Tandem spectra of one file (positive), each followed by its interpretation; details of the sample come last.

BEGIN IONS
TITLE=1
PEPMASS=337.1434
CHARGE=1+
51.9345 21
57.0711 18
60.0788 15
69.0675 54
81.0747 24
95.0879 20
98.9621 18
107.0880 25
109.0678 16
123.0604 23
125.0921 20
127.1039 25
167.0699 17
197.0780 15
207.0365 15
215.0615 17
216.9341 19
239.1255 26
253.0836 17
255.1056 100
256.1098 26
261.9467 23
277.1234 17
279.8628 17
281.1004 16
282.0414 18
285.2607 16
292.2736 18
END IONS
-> Best ion formula, uncertain: C21H21O4+. Much of the strong signal is not assigned to this ion. Observed at 19.0 min.

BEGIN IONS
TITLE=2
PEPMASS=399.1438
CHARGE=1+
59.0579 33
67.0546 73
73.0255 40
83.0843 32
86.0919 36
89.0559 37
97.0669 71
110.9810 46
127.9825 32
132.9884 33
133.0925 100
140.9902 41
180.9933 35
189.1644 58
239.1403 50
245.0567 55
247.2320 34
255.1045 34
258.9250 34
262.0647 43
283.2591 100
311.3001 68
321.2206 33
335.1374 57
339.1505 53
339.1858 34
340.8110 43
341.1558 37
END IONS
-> Low-mass fragments fit 67.0546 C5H7+. Formula: undetermined. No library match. Observed at 19.2 min.

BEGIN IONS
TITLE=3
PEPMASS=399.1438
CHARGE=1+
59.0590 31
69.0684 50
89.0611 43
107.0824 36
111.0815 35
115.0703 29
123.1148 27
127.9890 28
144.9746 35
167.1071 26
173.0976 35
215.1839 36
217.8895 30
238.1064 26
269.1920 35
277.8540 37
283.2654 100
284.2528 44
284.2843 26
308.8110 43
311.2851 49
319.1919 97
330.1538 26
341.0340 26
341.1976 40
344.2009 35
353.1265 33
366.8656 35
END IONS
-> Low-mass fragments fit 167.1071 C10H15O2+. Formula: undetermined. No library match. Observed at 18.6 min.

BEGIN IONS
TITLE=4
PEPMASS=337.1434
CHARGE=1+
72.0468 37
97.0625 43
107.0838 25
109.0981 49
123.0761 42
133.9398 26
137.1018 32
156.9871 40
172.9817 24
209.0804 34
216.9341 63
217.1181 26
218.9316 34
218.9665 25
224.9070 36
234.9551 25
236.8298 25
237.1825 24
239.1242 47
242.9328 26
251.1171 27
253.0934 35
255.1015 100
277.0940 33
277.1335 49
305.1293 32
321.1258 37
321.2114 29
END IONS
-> Best ion formula, uncertain: C21H21O4+. Much of the strong signal is not assigned to this ion. Observed at 19.1 min.

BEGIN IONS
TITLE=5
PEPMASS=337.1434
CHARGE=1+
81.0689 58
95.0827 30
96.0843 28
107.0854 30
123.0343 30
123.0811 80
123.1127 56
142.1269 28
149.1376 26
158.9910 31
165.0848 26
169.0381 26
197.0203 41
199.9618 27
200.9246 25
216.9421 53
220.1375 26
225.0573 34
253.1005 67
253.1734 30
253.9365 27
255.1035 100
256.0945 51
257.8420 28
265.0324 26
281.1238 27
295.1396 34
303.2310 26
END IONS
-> Low-mass fragments fit 107.0854 C8H11+, 81.0689 C6H9+. Formula: undetermined. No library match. Observed at 19.1 min.

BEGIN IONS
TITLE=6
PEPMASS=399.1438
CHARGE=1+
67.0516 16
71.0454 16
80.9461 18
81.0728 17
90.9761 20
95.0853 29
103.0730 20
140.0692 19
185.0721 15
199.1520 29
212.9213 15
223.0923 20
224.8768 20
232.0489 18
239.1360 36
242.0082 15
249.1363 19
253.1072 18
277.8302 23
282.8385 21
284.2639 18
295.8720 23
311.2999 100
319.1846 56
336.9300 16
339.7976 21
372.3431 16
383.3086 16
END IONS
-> Losses from the precursor: SO3 to 319.1846. Low-mass fragments fit 95.0853 C7H11+. Formula: undetermined. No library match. Observed at 19.3 min.

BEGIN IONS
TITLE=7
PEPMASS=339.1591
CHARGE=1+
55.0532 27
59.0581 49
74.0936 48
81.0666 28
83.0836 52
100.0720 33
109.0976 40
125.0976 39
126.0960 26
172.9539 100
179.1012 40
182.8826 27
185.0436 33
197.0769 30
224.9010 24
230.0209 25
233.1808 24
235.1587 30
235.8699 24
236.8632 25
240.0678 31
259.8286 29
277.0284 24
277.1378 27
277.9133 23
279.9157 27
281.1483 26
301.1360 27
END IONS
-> Low-mass fragments fit 55.0532 C4H7+. Formula: undetermined. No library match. Observed at 18.6 min.

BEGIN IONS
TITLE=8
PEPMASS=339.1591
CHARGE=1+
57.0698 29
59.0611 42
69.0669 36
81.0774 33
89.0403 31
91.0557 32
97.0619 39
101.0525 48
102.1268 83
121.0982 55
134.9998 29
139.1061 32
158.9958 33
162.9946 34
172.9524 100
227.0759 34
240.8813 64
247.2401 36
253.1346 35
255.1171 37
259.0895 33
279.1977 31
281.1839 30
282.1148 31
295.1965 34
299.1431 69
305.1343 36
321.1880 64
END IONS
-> Low-mass fragments fit 102.1268 C6H16N+, 59.0611 C2H7N2+, 57.0698 C4H9+. Formula: undetermined. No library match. Observed at 19.4 min.

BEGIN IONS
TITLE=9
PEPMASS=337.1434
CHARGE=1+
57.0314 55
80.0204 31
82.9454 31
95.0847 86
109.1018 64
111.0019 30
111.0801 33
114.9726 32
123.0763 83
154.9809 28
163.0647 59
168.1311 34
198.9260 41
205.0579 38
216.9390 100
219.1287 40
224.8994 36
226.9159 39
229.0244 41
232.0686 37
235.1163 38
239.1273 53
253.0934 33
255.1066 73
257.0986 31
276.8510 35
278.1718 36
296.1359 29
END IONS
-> Low-mass fragments fit 109.1018 C8H13+, 95.0847 C7H11+. Formula: undetermined. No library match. Observed at 18.9 min.

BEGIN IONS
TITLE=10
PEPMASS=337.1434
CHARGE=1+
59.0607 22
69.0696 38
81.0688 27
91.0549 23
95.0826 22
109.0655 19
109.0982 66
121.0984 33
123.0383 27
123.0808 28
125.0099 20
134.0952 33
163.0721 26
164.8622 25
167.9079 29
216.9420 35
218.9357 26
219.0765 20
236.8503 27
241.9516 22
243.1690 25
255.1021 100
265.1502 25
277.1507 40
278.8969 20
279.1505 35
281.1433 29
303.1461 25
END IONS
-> Low-mass fragments fit 134.0952 C9H12N+, 109.0655 C7H9O+, 91.0549 C7H7+, 81.0688 C6H9+, 69.0696 C5H9+, 59.0607 C2H7N2+. Commonly read as 91.0549 (benzyl or tropylium), though other structures fit. Formula: undetermined. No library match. Observed at 19.3 min.

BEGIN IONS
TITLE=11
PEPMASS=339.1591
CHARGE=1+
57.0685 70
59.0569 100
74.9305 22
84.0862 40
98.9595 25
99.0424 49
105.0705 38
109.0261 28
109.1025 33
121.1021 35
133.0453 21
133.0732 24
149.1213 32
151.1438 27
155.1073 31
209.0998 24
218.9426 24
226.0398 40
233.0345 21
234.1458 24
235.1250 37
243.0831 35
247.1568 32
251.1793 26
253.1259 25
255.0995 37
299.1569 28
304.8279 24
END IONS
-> Best ion formula, uncertain: C21H23O4+. Much of the strong signal is not assigned to this ion. Observed at 19.2 min.

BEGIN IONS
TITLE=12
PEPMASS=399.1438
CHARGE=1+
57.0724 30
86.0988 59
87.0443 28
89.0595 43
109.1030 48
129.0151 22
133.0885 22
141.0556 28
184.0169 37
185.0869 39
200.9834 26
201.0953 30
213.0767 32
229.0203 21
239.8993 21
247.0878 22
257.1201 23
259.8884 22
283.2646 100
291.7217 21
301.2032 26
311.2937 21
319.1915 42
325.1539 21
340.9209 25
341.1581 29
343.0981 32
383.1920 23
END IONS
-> Low-mass fragments fit 89.0595 C4H9O2+, 87.0443 C4H7O2+. Commonly read as 89.0595 (polyethylene glycol unit), though other structures fit. Formula: undetermined. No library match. Observed at 18.9 min.

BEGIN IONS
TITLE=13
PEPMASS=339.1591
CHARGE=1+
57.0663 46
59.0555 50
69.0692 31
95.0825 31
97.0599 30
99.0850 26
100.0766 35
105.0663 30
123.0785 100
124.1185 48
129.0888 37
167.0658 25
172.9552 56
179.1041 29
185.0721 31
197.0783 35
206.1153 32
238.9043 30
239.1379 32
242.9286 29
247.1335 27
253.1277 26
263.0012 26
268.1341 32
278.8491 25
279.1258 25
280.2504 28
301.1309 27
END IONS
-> Low-mass fragments fit 69.0692 C5H9+. Formula: undetermined. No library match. Observed at 18.8 min.

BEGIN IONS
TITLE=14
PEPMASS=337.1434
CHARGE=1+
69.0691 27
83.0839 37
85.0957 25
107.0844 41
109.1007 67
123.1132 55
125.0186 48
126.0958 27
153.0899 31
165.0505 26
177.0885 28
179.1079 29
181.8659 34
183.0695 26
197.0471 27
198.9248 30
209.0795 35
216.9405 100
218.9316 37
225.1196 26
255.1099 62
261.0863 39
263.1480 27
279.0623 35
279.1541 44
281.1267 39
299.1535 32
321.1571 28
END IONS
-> Low-mass fragments fit 109.1007 C8H13+, 107.0844 C8H11+, 69.0691 C5H9+. Formula: undetermined. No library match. Observed at 18.8 min.

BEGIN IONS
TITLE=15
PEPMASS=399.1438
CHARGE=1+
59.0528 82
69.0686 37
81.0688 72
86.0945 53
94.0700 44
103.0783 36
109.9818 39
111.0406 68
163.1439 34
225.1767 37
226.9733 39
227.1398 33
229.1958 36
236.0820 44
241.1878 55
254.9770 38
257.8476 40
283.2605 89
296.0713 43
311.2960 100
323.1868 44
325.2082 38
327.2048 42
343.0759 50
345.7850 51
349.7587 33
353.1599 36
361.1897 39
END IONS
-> Best ion formula, uncertain: C15H23N6O5S+. The call may need more than this one scan. Much of the strong signal is not assigned to this ion. Observed at 19.3 min.

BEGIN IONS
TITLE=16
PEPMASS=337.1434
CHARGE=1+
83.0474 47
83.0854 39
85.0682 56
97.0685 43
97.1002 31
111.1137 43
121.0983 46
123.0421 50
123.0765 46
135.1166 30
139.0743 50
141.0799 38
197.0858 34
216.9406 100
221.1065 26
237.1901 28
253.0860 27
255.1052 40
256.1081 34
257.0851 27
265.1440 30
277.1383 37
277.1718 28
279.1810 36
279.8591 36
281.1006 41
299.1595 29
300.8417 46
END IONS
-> Low-mass fragments fit 135.1166 C10H15+, 97.1002 C7H13+, 83.0854 C6H11+. Formula: undetermined. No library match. Observed at 18.8 min.

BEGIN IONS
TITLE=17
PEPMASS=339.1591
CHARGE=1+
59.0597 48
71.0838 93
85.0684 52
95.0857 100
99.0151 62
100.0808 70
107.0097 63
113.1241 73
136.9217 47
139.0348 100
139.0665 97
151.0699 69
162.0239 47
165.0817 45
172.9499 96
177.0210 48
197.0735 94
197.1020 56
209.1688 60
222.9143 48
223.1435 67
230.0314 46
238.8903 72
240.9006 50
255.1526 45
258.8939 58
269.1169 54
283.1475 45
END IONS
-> Best ion formula, uncertain: C21H23O4+. Much of the strong signal is not assigned to this ion. Observed at 19.4 min.

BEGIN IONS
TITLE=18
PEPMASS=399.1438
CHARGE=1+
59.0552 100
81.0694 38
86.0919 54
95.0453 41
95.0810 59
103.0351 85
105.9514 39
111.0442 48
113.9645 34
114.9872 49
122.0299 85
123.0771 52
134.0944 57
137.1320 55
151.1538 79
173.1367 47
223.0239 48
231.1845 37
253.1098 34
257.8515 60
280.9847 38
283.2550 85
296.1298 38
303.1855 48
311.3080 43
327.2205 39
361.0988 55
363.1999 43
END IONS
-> Low-mass fragments fit 137.1320 C10H17+, 111.0442 C6H7O2+, 81.0694 C6H9+. Formula: undetermined. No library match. Observed at 19.0 min.

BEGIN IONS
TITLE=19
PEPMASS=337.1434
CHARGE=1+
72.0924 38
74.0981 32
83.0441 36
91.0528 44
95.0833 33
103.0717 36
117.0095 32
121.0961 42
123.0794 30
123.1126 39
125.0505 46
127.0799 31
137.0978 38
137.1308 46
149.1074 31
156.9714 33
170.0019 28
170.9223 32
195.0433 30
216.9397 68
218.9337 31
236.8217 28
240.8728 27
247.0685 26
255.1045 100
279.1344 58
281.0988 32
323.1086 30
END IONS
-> Low-mass fragments fit 121.0961 C4H13N2O2+. Formula: undetermined. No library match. Observed at 19.3 min.

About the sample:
Species: Homo sapiens
Instrument: 6520 Quadrupole Time-of-Flight LC/MS
Preparation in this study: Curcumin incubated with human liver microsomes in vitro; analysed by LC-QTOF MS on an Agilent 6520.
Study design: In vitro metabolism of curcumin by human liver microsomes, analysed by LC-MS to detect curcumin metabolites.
Run details: material: human liver microsomes; setting: in vitro incubation; treatment: curcumin
Project: curcumin metabolite by human liver microsomes in vitro
